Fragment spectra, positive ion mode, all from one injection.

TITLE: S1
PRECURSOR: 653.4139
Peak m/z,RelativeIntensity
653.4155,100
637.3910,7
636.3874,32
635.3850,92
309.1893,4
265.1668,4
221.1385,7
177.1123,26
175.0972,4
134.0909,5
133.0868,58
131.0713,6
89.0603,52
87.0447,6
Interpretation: Small ions: 89.0603 C4H9O2+, 87.0447 C4H7O2+. No formula scored well. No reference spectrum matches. tR 3.0 min.

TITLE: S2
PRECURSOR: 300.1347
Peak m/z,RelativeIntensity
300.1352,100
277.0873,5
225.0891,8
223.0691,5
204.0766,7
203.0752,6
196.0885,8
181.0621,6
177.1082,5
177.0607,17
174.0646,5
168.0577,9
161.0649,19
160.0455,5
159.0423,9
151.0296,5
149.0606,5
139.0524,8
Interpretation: Ion formula probably C16H18N3O3+. This scan alone may not settle the call. tR 2.9 min.

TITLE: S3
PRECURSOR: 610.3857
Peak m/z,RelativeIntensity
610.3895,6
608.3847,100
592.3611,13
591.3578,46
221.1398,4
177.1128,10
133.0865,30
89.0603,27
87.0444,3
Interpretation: Small ions: 89.0603 C4H9O2+. No formula scored well. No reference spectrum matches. tR 3.0 min.

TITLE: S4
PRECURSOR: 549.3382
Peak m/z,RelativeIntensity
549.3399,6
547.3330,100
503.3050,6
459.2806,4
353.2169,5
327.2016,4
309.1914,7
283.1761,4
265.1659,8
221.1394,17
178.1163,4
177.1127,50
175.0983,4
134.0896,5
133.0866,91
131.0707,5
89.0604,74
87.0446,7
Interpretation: Small ions: 131.0707 C6H11O3+, 89.0604 C4H9O2+, 87.0446 C4H7O2+. No formula scored well. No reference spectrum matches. tR 2.9 min.

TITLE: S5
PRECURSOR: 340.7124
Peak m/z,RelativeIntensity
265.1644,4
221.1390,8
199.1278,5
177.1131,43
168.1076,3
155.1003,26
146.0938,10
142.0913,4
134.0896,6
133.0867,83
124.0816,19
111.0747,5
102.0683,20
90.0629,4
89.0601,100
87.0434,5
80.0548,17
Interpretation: Small ions: 89.0601 C4H9O2+, 87.0434 C4H7O2+. No formula scored well. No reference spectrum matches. tR 3.1 min.

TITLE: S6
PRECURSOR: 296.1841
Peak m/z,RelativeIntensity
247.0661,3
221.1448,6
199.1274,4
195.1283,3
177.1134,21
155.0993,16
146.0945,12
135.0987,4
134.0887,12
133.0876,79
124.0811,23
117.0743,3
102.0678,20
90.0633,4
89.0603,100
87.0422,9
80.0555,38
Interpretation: C16H26NO4+; most likely C16H25NO4 as [M+H]+. No structure assigned. This scan alone may not settle the call. Estimated probability 0.71. tR 3.0 min.

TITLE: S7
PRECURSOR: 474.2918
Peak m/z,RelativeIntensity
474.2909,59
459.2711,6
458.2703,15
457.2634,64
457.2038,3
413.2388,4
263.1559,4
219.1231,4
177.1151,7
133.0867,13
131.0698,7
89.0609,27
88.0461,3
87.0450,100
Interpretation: Ion formula probably C20H44NO11+. Another ion of the same compound would help confirm this. tR 3.0 min.

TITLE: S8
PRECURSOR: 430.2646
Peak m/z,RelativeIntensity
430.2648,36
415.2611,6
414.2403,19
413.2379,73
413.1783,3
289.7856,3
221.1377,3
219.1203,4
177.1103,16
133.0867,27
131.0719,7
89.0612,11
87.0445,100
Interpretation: Ion formula probably C18H40NO10+. Another ion of the same compound would help confirm this. Estimated probability 0.83. tR 2.9 min.
Peaks:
- 87.0445: C4H7O2+
- 413.2379: C18H37O10+ loss of NH3
- 430.2648: C18H40NO10+ (precursor)

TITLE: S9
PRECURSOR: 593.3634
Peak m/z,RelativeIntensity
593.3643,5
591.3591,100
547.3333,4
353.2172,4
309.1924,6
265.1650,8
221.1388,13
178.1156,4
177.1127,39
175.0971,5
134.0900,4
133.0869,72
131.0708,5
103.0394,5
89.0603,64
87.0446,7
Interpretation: Small ions: 103.0394 C4H7O3+, 89.0603 C4H9O2+, 87.0446 C4H7O2+. No formula scored well. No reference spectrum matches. tR 2.9 min.

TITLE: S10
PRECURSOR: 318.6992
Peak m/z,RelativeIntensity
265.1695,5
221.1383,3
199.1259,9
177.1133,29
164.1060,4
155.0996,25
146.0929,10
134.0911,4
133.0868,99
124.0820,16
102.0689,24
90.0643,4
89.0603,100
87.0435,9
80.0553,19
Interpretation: Small ions: 89.0603 C4H9O2+, 87.0435 C4H7O2+. No formula scored well. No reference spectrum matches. tR 3.0 min.

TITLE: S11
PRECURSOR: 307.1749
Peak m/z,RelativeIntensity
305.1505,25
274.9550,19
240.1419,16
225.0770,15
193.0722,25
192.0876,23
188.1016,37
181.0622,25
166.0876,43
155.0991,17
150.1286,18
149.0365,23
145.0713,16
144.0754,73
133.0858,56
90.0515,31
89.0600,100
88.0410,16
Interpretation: Small ions: 144.0754 C5H10N3O2+, 89.0600 C4H9O2+. No formula scored well. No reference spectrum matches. tR 3.0 min.

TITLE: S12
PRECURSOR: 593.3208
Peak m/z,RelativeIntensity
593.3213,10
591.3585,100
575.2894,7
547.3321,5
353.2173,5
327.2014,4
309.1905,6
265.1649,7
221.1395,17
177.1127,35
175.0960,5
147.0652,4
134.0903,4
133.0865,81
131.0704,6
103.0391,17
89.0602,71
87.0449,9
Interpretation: Small ions: 131.0704 C6H11O3+, 103.0391 C4H7O3+, 89.0602 C4H9O2+, 87.0449 C4H7O2+. No formula scored well. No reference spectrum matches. tR 2.9 min.

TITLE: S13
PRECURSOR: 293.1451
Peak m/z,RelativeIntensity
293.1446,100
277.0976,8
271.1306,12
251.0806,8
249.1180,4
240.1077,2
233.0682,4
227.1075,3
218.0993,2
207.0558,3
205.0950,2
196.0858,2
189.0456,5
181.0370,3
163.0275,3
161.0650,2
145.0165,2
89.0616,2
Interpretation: Probably not a sample metabolite as such: calcium adduct ion, CaC15H25O3+. Estimated probability 0.55. tR 2.9 min.

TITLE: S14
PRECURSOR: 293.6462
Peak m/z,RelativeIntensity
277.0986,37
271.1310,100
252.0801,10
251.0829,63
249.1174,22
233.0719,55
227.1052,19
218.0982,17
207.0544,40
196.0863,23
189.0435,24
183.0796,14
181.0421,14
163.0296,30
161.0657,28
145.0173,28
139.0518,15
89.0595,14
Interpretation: Small ions: 89.0595 C4H9O2+. No formula scored well. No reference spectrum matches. tR 2.9 min.

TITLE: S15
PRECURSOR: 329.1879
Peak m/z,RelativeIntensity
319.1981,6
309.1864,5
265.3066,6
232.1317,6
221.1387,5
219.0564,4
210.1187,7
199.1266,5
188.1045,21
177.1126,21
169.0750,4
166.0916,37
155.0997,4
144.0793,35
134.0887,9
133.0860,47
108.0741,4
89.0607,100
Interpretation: Ion formula probably C19H25N2O3+. This scan alone may not settle the call. tR 3.0 min.

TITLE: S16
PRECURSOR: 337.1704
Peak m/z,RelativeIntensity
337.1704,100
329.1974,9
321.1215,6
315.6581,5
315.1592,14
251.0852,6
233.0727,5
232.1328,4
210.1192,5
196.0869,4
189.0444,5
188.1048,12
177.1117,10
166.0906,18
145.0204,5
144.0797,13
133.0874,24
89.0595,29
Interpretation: Small ions: 144.0797 C10H10N+, 89.0595 C4H9O2+. No formula scored well. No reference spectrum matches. tR 3.0 min.

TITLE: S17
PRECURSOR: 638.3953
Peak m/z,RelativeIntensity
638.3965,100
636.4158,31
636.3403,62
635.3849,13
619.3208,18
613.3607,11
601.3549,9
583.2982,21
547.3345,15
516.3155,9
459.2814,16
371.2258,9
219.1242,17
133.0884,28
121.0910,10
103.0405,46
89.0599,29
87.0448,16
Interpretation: Ion formula probably C27H60NO15+. This scan alone may not settle the call. tR 3.0 min.

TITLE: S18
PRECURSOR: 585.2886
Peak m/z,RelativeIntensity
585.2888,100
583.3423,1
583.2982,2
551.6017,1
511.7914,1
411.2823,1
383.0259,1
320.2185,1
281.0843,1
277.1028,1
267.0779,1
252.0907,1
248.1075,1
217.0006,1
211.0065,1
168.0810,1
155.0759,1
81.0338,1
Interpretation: Ion formula probably C24H50KO13+. This scan alone may not settle the call. tR 2.9 min.

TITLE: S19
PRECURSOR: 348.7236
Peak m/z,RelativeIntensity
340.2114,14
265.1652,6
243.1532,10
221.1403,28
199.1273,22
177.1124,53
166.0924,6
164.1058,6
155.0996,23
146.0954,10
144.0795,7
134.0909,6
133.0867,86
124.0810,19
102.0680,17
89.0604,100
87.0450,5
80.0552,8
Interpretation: Small ions: 146.0954 C10H12N+, 89.0604 C4H9O2+. No formula scored well. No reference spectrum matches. tR 3.1 min.

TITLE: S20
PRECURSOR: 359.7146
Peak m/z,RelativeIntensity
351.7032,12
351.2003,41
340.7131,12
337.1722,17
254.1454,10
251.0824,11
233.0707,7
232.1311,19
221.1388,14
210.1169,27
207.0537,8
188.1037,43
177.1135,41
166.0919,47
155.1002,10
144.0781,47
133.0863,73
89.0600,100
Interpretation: Small ions: 89.0600 C4H9O2+. No formula scored well. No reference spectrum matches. tR 3.1 min.

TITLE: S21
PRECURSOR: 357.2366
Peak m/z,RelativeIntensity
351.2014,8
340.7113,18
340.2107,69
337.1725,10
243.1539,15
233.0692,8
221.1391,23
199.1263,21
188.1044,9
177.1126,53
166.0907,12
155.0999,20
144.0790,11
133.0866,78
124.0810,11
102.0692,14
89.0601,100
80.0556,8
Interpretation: Precursor loses NH3 to 340.2107. Small ions: 89.0601 C4H9O2+. Candidate ion formulas, none certain: C18H33N2O5+ 0.66. The first would be C18H32N2O5 as [M+H]+. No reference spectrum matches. tR 3.1 min.

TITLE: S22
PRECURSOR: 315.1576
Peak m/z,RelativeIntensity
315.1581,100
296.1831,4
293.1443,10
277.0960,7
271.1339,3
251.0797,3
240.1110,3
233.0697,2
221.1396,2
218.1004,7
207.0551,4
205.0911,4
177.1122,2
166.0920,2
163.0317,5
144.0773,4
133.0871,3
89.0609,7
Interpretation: Ion formula probably C19H23O4+. This scan alone may not settle the call. tR 3.0 min.

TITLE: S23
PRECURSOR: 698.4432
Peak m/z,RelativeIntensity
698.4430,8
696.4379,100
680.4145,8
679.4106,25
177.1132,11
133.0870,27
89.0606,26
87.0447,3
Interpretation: [M+NH4]+ of C30H62O16; best candidate, uncertain: HO-PEG15-OH, OCCOCCOCCOCCOCCOCCOCCOCCOCCOCCOCCOCCOCCOCCOCCO. What was isolated is the M+2 isotope of that ion. Estimated probability 0.67. tR 3.1 min.

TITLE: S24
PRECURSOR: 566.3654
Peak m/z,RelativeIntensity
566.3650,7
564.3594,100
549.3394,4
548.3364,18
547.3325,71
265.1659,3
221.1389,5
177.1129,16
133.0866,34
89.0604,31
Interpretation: Small ions: 89.0604 C4H9O2+. No formula scored well. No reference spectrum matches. tR 2.9 min.

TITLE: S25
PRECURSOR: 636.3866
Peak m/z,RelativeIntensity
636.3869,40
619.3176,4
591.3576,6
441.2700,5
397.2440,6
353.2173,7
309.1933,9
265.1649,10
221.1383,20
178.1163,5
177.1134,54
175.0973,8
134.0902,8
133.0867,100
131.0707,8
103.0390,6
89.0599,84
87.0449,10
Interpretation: Small ions: 131.0707 C6H11O3+, 103.0390 C4H7O3+, 89.0599 C4H9O2+. No formula scored well. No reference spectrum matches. tR 3.0 min.

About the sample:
Sample origin: Homo sapiens
Mass spectrometer: maXis
Study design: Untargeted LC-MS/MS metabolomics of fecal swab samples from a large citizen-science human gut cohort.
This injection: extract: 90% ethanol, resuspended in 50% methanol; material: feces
Study: AmericanGut3K dataset
